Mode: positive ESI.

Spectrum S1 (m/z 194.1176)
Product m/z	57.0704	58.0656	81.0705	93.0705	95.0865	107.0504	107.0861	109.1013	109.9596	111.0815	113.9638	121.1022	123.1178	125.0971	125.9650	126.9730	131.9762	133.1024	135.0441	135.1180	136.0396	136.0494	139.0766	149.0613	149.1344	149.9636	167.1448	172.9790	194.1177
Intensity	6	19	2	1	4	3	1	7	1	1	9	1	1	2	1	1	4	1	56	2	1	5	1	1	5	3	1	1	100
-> Likely formula C11H16NO2 ([M]+, ion C11H16NO2+). RT 4.7 min.
Possible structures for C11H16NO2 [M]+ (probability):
  0.46 (4-carboxyphenyl)methyl-trimethylazanium, C[N+](C)(C)Cc1ccc(C(=O)O)cc1
  0.54 other
Peak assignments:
  57.0704: C4H9+
  58.0656: C3H8N+
  95.0865: C7H11+ (loss of C4H5NO2)
  107.0504: C7H7O+ (loss of C4H9NO)
  109.1013: C8H13+ (loss of C3H3NO2)
  135.0441: C8H7O2+ (loss of C3H9N)
  194.1177: C11H16NO2+ precursor

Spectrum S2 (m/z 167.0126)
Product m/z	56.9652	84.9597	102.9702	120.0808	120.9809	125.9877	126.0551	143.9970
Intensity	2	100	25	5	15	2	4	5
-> Likely inorganic or metal-containing ion. RT 4.7 min.

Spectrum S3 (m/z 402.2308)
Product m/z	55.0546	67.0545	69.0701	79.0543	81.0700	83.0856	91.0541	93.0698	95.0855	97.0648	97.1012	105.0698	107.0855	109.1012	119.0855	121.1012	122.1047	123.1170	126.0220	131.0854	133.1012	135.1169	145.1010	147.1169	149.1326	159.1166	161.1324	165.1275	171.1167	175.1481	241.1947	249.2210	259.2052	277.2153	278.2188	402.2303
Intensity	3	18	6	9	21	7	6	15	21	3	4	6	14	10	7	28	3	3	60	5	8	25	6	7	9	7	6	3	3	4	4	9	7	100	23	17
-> Tentatively the lipid FA 18:3;O amide of taurine (C20H35NO5S, [M+H]+). RT 4.7 min.
Peak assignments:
  67.0545: C5H7+
  69.0701: C5H9+
  79.0543: C6H7+
  81.0700: C6H9+
  83.0856: C6H11+
  91.0541: C7H7+
  93.0698: C7H9+
  95.0855: C7H11+
  97.1012: C7H13+
  105.0698: C8H9+
  107.0855: C8H11+
  109.1012: C8H13+
  119.0855: C9H11+
  121.1012: C9H13+
  126.0220: C2H8NO3S+
  131.0854: C10H11+
  133.1012: C10H13+
  135.1169: C10H15+
  145.1010: C11H13+
  147.1169: C11H15+
  149.1326: C11H17+
  159.1166: C12H15+
  161.1324: C12H17+
  175.1481: C13H19+
  249.2210: C17H29O+
  259.2052: C18H27O+
  277.2153: C18H29O2+
  402.2303: C20H36NO5S+ precursor

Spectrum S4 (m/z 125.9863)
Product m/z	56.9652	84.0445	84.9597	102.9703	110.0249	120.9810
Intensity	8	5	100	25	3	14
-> Reads as calcium adduct ion (CaC3H4NO2+). RT 4.7 min.

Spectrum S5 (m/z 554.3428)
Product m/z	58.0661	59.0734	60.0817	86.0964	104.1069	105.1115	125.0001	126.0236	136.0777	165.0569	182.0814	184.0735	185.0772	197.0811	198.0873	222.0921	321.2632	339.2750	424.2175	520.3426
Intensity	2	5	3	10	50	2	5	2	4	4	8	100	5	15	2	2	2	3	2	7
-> Likely formula C26H52NO9P ([M+H]+, ion C26H53NO9P+). Class: Glycerophospholipids. RT 4.7 min.
Possible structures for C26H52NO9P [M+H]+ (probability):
  0.23 CC(=O)OC(COCCCCCCCCCCCCCCCC(=O)O)COP(=O)([O-])OCC[N+](C)(C)C
  0.77 other
Peak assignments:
  86.0964: C5H12N+
  104.1069: C5H14NO+
  125.0001: C2H6O4P+
  182.0814: C9H12NO3+
  184.0735: C5H15NO4P+
  197.0811: C10H13O4+

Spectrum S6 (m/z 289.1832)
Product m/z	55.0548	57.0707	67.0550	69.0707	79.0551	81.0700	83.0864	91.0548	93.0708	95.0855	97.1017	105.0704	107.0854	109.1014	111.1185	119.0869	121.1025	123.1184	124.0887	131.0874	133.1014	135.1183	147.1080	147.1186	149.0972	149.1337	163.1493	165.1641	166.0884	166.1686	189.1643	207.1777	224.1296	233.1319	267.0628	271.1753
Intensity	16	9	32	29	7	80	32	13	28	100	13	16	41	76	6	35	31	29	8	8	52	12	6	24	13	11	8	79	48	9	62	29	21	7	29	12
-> Small ions: 165.1641 C12H21+, 163.1493 C12H19+, 149.1337 C11H17+, 109.1014 C8H13+, 97.1017 C7H13+, 95.0855 C7H11+, 83.0864 C6H11+, 81.0700 C6H9+, 79.0551 C6H7+, 69.0707 C5H9+, 67.0550 C5H7+, 57.0707 C4H9+, 55.0548 C4H7+. Candidate ion formulas, none certain: C15H29O3S+ 0.34. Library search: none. RT 4.8 min.

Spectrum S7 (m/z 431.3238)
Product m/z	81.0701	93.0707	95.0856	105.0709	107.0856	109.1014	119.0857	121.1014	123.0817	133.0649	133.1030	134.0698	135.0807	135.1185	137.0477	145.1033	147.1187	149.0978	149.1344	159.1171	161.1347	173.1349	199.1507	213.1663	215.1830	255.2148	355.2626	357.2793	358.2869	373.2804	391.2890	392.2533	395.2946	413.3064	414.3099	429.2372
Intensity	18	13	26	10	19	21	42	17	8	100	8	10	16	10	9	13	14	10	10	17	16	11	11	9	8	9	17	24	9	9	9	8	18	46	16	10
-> Small ions: 159.1171 C12H15+, 123.0817 C8H11O+, 121.1014 C9H13+, 119.0857 C9H11+, 109.1014 C8H13+, 107.0856 C8H11+, 105.0709 C8H9+, 95.0856 C7H11+, 93.0707 C7H9+, 81.0701 C6H9+. No confident formula. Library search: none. RT 4.8 min.

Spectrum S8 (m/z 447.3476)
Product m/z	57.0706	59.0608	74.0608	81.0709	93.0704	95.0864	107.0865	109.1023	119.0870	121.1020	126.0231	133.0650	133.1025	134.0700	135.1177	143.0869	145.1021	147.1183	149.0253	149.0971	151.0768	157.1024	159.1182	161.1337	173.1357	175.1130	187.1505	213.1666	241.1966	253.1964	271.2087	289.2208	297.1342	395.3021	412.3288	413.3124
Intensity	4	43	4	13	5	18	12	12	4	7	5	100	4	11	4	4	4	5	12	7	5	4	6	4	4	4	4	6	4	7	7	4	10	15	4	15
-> Tentative composition C28H47O4+. A better scan would help confirm this. RT 4.8 min.
Peak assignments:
  81.0709: C6H9+
  93.0704: C7H9+
  95.0864: C7H11+
  107.0865: C8H11+
  109.1023: C8H13+
  121.1020: C9H13+
  133.0650: C9H9O+
  135.1177: C10H15+
  149.0971: C10H13O+

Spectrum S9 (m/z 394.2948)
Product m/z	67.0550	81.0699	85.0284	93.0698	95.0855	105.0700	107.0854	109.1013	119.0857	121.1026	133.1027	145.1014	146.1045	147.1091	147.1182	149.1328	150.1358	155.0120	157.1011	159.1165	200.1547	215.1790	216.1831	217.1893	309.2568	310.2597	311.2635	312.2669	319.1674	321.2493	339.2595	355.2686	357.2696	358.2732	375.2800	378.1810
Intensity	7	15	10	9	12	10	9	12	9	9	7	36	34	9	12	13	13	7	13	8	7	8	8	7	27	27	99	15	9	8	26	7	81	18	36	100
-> Ion formula C23H40NO4+; adduct and structure open. A better scan would help confirm this. RT 4.8 min.

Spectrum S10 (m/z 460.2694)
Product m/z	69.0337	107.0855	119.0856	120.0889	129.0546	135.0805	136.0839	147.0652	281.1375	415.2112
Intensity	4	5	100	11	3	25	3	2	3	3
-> Small ions: 119.0856 C9H11+. No confident formula. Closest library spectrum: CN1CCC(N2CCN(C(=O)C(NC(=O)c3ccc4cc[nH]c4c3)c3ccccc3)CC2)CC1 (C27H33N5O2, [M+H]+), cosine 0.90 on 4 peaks; too weak to name it. RT 4.9 min.

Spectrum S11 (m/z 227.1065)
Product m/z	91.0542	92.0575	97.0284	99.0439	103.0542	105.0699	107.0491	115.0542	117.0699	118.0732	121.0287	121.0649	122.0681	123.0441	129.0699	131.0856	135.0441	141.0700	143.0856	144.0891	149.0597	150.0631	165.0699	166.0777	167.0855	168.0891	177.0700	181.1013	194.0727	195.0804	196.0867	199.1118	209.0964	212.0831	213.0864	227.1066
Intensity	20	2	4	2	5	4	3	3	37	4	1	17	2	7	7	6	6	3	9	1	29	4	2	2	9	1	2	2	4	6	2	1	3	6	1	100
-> [M+H]+ of C15H14O2; best candidate, uncertain: Pinosylvin methyl ether, COc1cc(O)cc(C=Cc2ccccc2)c1. Class: Stilbenes. RT 4.9 min.
Possible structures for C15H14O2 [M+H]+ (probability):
  0.65 Pinosylvin methyl ether, COc1cc(O)cc(C=Cc2ccccc2)c1
  0.04 C=C1C(OC)=CC(=O)C1C=Cc1ccccc1
  0.03 5-methoxy-2-[(E)-2-phenylethenyl]phenol, COc1ccc(C=Cc2ccccc2)c(O)c1
  0.28 other
Peak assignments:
  91.0542: C7H7+
  97.0284: C5H5O2+
  99.0439: C5H7O2+
  103.0542: C8H7+
  105.0699: C8H9+
  107.0491: C7H7O+
  115.0542: C9H7+
  117.0699: C9H9+
  121.0649: C8H9O+
  123.0441: C7H7O2+
  129.0699: C10H9+ (loss of C5H6O2)
  131.0856: C10H11+ (loss of C5H4O2)
  135.0441: C8H7O2+ (loss of C7H8)
  141.0700: C11H9+ (loss of C4H6O2)
  143.0856: C11H11+ (loss of C4H4O2)
  149.0597: C9H9O2+ (loss of C6H6)
  165.0699: C13H9+ (loss of C2H6O2)
  167.0855: C13H11+ (loss of C2H4O2)
  177.0700: C14H9+ (loss of CH6O2)
  181.1013: C14H13+ (loss of CH2O2)
  194.0727: C14H10O+•
  195.0804: C14H11O+ (loss of CH4O)
  199.1118: C14H15O+ (loss of CO)
  209.0964: C15H13O+ (loss of H2O)
  212.0831: C14H12O2+•
  227.1066: C15H15O2+ precursor

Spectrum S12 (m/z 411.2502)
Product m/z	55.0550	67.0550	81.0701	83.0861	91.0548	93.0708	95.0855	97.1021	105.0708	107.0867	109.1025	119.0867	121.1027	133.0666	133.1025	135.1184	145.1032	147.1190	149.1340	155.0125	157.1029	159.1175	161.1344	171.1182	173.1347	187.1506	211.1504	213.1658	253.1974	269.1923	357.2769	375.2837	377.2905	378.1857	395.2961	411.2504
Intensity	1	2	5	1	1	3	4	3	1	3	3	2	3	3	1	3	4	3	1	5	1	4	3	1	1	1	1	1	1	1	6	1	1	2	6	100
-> Tentative composition C24H36NaO4+. A better scan would help confirm this. RT 4.9 min.

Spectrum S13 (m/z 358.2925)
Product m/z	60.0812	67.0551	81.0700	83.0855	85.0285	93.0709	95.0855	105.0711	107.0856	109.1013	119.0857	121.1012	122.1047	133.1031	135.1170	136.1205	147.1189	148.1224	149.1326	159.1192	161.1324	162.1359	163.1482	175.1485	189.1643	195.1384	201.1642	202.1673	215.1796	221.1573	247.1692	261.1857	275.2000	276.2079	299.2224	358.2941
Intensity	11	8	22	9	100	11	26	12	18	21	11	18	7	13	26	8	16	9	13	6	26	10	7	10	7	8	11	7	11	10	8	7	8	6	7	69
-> Tentative composition C20H40NO4+. A better scan would help confirm this. RT 4.9 min.
Peak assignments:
  60.0812: C3H10N+
  67.0551: C5H7+
  81.0700: C6H9+
  83.0855: C6H11+
  85.0285: C4H5O2+
  93.0709: C7H9+
  95.0855: C7H11+
  107.0856: C8H11+
  109.1013: C8H13+
  119.0857: C9H11+
  121.1012: C9H13+
  135.1170: C10H15+
  149.1326: C11H17+
  161.1324: C12H17+
  163.1482: C12H19+
  175.1485: C13H19+
  189.1643: C14H21+
  195.1384: C12H19O2+
  299.2224: C17H31O4+ (loss of C3H9N)
  358.2941: C20H40NO4+ precursor

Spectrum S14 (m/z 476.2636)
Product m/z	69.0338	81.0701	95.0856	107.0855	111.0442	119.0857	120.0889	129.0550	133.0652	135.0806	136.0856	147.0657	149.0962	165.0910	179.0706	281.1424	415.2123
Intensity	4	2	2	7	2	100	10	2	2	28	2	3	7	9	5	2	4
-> Small ions: 119.0857 C9H11+, 107.0855 C8H11+. No confident formula. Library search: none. RT 4.9 min.

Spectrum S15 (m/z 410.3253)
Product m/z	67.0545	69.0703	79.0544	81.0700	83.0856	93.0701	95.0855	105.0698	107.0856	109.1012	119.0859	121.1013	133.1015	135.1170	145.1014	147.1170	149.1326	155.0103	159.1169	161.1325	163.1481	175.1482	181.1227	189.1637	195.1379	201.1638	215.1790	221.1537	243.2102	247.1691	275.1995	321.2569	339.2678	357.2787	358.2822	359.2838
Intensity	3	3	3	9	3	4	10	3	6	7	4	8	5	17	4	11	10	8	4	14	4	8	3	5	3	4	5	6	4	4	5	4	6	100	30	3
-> [M+NH4]+ of C24H40O4; probably Deoxycholic acid, CC(CCC(=O)O)C1CCC2C3CCC4CC(O)CCC4(C)C3CC(O)C12C or a near isomer. Class: Steroids and steroid derivatives. RT 4.9 min.
Possible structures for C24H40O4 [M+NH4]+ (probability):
  0.41 Deoxycholic acid, CC(CCC(=O)O)C1CCC2C3CCC4CC(O)CCC4(C)C3CC(O)C12C
  0.08 Hyodeoxycholic acid, CC(CCC(=O)O)C1CCC2C3CC(O)C4CC(O)CCC4(C)C3CCC12C
  0.08 ChenoDeoxyCholic acid, CC(CCC(=O)O)C1CCC2C3C(O)CC4CC(O)CCC4(C)C3CCC12C
  0.04 CC(CCC(=O)O)C1CCC2C3CCC4CC(O)CCC4(C)C3C(O)CC12C
  0.04 11beta,12beta-Dihydroxy-5beta-cholan-24-oic Acid, CC(CCC(=O)O)C1CCC2C3CCC4CCCCC4(C)C3C(O)C(O)C12C
  0.35 other
Peak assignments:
  81.0700: C6H9+
  93.0701: C7H9+
  95.0855: C7H11+
  107.0856: C8H11+
  109.1012: C8H13+
  119.0859: C9H11+
  121.1013: C9H13+
  133.1015: C10H13+
  135.1170: C10H15+
  147.1170: C11H15+
  149.1326: C11H17+
  161.1325: C12H17+
  175.1482: C13H19+
  189.1637: C14H21+
  215.1790: C16H23+
  221.1537: C14H21O2+
  339.2678: C24H35O+ (loss of H9NO3)
  357.2787: C24H37O2+ (loss of 2 H2O + NH3)

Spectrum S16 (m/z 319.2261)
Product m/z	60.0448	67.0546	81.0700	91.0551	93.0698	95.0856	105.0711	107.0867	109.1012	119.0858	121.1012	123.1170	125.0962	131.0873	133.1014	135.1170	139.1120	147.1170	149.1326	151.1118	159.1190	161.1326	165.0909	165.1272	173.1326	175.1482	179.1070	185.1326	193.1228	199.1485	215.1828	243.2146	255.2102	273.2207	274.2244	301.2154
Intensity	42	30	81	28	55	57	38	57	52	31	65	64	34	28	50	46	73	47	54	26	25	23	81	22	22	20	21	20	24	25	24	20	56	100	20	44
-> Likely formula C20H30O3 ([M+H]+, ion C20H31O3+). Class: Prenol lipids. RT 4.9 min.
Possible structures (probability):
  0.10 Steviol, C=C1CC23CCC4C(C)(C(=O)O)CCCC4(C)C2CCC1(O)C3 as [M+H]+
  0.08 Isosteviol, CC12CCC3C(CCC4C(C)(C(=O)O)CCCC34C)(CC1=O)C2 as [M+H]+
  0.06 C=C1CCC2C(C)(C(=O)O)CCCC2(C)C1CCC(=CCO)CO as [M+H-H2O]+
  0.03 C=C1CCC2C(C)(C(=O)O)CCCC2(C)C1CCC1=CCOC1 as [M+H]+
  0.73 other
Peak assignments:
  67.0546: C5H7+
  81.0700: C6H9+
  91.0551: C7H7+
  93.0698: C7H9+
  95.0856: C7H11+
  105.0711: C8H9+
  107.0867: C8H11+
  109.1012: C8H13+
  119.0858: C9H11+
  121.1012: C9H13+
  123.1170: C9H15+
  125.0962: C8H13O+
  133.1014: C10H13+
  135.1170: C10H15+
  139.1120: C9H15O+
  147.1170: C11H15+
  149.1326: C11H17+
  151.1118: C10H15O+
  161.1326: C12H17+
  165.0909: C10H13O2+
  165.1272: C11H17O+
  173.1326: C13H17+
  175.1482: C13H19+
  179.1070: C11H15O2+
  185.1326: C14H17+
  193.1228: C12H17O2+
  199.1485: C15H19+
  255.2102: C19H27+ (loss of CH2O2 + H2O)
  273.2207: C19H29O+ (loss of CH2O2)
  301.2154: C20H29O2+ (loss of H2O)

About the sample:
Organism or sample type: Mus musculus
Mass spectrometer: Q-Exactive
Preparation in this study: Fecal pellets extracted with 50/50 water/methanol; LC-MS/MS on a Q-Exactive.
Cage: 4
Extract: 50/50 water/methanol
Dose: 8 weeks
Genotype: LDLR knockout
Setting: On counter
Time: collection 7
Treatment: room air control
Latitude and longitude as deposited: 32.84 N, 117.26 W
Medium: high-fat diet
Material: feces
Study: Mouse Fecal Metabolites
Tags: Mouse, Fecal, Feces
